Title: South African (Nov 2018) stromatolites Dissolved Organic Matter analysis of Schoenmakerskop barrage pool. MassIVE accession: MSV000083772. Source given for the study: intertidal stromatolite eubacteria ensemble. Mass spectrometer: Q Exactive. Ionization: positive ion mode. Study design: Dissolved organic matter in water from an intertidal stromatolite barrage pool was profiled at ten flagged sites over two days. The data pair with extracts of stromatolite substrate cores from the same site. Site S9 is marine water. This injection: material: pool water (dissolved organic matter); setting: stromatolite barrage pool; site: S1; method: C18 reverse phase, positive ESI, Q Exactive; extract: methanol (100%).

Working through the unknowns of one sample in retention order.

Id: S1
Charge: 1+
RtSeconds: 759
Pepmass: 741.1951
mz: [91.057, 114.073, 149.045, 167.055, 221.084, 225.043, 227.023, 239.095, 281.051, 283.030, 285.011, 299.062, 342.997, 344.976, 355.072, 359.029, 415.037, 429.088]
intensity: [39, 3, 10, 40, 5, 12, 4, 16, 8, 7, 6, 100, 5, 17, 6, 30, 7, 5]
Reads as siloxane background ion.

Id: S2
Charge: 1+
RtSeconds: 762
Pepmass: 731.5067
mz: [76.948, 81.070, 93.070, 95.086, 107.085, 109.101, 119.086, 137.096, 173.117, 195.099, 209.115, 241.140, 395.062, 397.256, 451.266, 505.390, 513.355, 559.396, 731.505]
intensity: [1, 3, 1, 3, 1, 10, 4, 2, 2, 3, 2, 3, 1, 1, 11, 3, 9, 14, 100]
annotation: [null, "C6H9+", "C7H9+", "C7H11+", "C8H11+", "C8H13+", "C9H11+", "C9H13O+", "C9H17O3+", "C9H16NaO3+", "C10H18NaO3+", "C11H22NaO4+", null, "C20H38NaO6+", "C23H40NaO7+", "C31H53O5+", "C30H50NaO5+", "C32H56NaO6+", "precursor"]
Best ion formula, uncertain: C41H72NaO9+.

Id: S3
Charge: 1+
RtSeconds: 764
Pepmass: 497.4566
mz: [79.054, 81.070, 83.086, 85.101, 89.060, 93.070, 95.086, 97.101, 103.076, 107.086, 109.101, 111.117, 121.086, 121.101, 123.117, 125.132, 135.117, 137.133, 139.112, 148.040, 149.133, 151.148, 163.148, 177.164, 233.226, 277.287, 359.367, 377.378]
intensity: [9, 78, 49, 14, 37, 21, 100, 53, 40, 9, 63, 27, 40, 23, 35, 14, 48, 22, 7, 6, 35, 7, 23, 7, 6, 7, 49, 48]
annotation: ["C6H7+", "C6H9+", "C6H11+", "C6H13+", null, "C7H9+", "C7H11+", "C7H13+", "C5H11O2+", "C8H11+", "C8H13+", "C8H15+", "C5H13O3+", "C9H13+", "C9H15+", "C9H17+", "C10H15+", "C10H17+", "C9H15O+", null, "C11H17+", "C11H19+", "C12H19+", "C13H21+", "C17H29+", null, null, "C26H49O+"]
Best ion formula, uncertain: C31H61O4+.

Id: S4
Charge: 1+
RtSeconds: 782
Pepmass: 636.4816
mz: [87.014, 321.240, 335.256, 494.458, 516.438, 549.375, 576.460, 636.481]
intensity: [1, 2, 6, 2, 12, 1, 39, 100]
annotation: [null, "C18H34NaO3+", "C19H36NaO3+", null, "C31H59NNaO3+", null, "C33H63NNaO5+ (C2H4O2 lost)", "precursor"]
Ion C35H67NNaO7+, likely [M+Na]+ of C35H67NO7; structure open.
